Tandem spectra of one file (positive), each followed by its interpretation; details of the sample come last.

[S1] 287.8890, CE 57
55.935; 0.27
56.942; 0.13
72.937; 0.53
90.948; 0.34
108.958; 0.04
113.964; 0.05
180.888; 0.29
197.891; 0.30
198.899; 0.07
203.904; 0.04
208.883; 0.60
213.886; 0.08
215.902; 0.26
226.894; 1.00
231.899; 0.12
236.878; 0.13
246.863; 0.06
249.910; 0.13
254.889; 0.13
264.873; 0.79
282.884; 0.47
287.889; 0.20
Reads as inorganic or metal-containing ion. It comes off at 3.6 min.

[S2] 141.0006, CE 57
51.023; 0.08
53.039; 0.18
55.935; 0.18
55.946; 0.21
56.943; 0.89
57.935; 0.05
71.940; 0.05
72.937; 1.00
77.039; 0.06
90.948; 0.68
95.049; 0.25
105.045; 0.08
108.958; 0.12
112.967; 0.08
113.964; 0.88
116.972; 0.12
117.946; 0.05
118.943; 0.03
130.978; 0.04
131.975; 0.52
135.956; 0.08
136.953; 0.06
Reads as inorganic or metal-containing ion. It comes off at 3.7 min.

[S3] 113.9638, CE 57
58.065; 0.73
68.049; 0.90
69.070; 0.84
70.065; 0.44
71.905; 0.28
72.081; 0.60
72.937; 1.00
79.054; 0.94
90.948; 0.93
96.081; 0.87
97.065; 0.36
Reads as iron adduct ion (FeC2H4NO+). It comes off at 3.6 min.

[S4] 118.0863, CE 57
50.015; 0.08
51.023; 0.28 <C4H3+ (loss of CH9NO2)>
53.039; 0.79 <C4H5+ (loss of CH7NO2)>
55.054; 0.12 <C4H7+ (loss of CH5NO2)>
58.066; 0.05 <C3H8N+ (loss of C2H4O2)>
72.081; 0.43 <C4H10N+ (loss of CH2O2)>
77.039; 0.20
81.033; 0.08
95.049; 1.00
105.045; 0.34
118.087; 0.05 <C5H12NO2+ (precursor)>
The ion is C5H12NO2+. Likely class: Carboxylic acids and derivatives. The spectrum may be mixed. It comes off at 3.7 min.

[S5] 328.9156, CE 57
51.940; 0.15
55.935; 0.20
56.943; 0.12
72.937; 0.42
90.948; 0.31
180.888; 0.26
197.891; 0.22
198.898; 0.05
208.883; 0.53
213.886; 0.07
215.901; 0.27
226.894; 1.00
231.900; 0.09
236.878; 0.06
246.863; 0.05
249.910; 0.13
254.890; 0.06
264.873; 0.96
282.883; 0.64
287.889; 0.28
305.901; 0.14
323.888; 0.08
Reads as inorganic or metal-containing ion. It comes off at 3.6 min.

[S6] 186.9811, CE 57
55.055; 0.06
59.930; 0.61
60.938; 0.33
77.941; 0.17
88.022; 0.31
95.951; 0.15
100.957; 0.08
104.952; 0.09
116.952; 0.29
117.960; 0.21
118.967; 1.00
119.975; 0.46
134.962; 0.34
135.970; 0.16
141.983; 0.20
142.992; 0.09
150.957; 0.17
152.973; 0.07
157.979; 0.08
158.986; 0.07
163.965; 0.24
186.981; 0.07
Reads as inorganic or metal-containing ion. It comes off at 3.7 min.

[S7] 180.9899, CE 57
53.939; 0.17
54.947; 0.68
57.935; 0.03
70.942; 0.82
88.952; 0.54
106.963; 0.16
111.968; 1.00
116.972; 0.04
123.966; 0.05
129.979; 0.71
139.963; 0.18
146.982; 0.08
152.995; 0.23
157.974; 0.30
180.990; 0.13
Reads as inorganic or metal-containing ion. It comes off at 3.6 min.

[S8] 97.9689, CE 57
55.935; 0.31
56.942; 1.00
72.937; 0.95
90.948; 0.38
Reads as inorganic or metal-containing ion. It comes off at 3.7 min.

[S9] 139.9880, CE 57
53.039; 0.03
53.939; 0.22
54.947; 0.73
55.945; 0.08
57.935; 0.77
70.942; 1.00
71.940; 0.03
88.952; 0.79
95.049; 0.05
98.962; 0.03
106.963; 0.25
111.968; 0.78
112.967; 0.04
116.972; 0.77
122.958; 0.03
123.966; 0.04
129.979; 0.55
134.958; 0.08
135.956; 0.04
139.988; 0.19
Reads as inorganic or metal-containing ion. The spectrum may be mixed. It comes off at 3.7 min.

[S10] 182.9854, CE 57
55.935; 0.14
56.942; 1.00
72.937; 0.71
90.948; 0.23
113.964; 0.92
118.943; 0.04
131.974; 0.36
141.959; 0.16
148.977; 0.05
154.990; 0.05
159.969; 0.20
Reads as inorganic or metal-containing ion. It comes off at 3.7 min.

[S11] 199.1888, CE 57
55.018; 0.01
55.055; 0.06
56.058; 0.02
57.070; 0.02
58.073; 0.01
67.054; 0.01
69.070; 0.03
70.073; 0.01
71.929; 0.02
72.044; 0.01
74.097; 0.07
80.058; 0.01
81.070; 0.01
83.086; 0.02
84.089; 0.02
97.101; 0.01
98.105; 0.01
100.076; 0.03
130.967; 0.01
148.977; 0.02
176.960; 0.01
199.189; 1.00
Low-mass fragments fit 74.097 C4H12N+. It comes off at 3.7 min.

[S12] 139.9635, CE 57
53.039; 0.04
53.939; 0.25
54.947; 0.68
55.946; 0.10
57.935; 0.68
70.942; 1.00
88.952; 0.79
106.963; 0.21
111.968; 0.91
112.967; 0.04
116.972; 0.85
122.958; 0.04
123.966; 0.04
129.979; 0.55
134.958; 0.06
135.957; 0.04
Reads as inorganic or metal-containing ion. It comes off at 3.7 min.

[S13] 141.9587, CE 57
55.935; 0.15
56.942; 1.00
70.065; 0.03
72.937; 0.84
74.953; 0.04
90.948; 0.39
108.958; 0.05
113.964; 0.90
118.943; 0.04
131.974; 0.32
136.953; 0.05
Reads as inorganic or metal-containing ion. It comes off at 3.6 min.

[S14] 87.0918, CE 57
59.061; 0.04 <C2H7N2+ (loss of C2H4)>
70.065; 0.44 <C4H8N+ (loss of NH3)>
87.092; 1.00 <C4H11N2+ (precursor)>
Likely formula C4H10N2 ([M+H]+, ion C4H11N2+). It comes off at 3.6 min.

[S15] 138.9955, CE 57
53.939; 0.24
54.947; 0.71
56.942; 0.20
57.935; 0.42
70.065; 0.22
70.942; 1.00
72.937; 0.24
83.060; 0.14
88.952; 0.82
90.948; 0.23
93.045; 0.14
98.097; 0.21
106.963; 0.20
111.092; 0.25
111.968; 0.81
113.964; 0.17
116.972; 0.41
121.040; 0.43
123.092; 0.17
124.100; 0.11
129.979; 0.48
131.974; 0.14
Reads as inorganic or metal-containing ion. It comes off at 3.7 min.

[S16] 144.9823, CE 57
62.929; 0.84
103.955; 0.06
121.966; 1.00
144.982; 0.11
Reads as inorganic or metal-containing ion. It comes off at 3.7 min.

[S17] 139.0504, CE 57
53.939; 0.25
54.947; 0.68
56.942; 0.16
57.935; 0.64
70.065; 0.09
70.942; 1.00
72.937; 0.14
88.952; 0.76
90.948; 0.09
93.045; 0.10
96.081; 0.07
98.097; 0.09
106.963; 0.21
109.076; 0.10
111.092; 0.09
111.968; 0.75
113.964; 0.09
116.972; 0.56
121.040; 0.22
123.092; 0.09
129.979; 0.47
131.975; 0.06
Likely formula C6H6N2O2 ([M+H]+, ion C6H7N2O2+). Much of the strong signal is not assigned to this ion. The spectrum may be mixed. It comes off at 3.6 min.

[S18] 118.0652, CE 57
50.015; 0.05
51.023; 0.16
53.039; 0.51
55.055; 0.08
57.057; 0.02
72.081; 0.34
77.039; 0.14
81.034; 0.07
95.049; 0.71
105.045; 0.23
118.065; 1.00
The ion is C8H8N+. It comes off at 3.6 min.

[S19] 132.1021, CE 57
69.070; 0.06 <C5H9+ (loss of CH5NO2)>
86.097; 1.00 <C5H12N+ (loss of CH2O2)>
90.903; 0.55
108.914; 0.12
126.924; 0.07
[M+H]+ of C6H13NO2; a weak lead is Leucine, CC(C)CC(N)C(=O)O or something close to it. Likely class: Carboxylic acids and derivatives. It comes off at 3.7 min.
Possible structures for C6H13NO2 [M+H]+ (probability): Leucine, CC(C)CC(N)C(=O)O: 0.55; Isoleucine, CCC(C)C(N)C(=O)O: 0.10; none of these: 0.35

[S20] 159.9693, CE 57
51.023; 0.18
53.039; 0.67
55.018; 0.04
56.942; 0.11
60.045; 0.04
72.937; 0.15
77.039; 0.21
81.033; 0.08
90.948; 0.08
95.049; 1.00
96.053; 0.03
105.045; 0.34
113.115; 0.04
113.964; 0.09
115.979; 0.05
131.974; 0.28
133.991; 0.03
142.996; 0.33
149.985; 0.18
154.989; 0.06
Mass differences fit CO to 131.974. It comes off at 3.6 min.

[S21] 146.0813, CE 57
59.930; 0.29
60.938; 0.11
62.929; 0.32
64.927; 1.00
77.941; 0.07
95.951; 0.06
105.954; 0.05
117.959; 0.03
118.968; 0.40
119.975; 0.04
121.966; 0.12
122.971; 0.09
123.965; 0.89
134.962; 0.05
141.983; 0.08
Reads as inorganic or metal-containing ion. The spectrum may be mixed. It comes off at 3.6 min.

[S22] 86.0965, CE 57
57.058; 0.10
58.066; 0.09 <C3H8N+ (loss of C2H4)>
68.050; 0.07
69.034; 0.12
69.070; 0.33 <C5H9+ (loss of NH3)>
86.097; 1.00 <C5H12N+ (precursor)>
Likely formula C5H11N ([M+H]+, ion C5H12N+). It comes off at 3.7 min.
Possible structures for C5H11N [M+H]+ (probability): Piperidine, C1CCNCC1: 0.10; 3-methylbutan-1-imine, CC(C)CC=N: 0.10; 2-methylbutan-1-imine, CCC(C)C=N: 0.04; none of these: 0.76

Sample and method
Organism listed for the study: Eggerthella lenta
Acquired on: Thermo Q Exactive HF hybrid Orbitrap
This injection: material: Bacterial culture supernatant; chromatography: HILIC; ACQUITY UPLC BEH Amide (150 x 2.1mm,1.7um)
Title: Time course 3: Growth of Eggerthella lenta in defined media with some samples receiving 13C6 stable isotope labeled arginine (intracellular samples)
